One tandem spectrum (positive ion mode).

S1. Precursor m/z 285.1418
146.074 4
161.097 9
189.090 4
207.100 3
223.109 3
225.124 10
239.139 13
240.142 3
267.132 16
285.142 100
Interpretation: Losses from the precursor: H2O to 267.132. Tentative formulas, best first: C13H21N2O5+ 0.51. If right, neutral C13H20N2O5, [M+H]+. If C13H21N2O5+: fragments: 267.132 C13H19N2O4+, 239.139 C12H19N2O3+, 225.124 C11H17N2O3+, 223.109 C11H15N2O3+, 207.100 C12H15O3+, 189.090 C12H13O2+, 161.097 C11H13O+. RT 3.4 min.

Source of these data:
Species: Klebsiella oxytoca
Acquired on: maXis 4G
Run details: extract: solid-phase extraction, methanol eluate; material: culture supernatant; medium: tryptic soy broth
Dataset: AMG Bloom Attack
Accession: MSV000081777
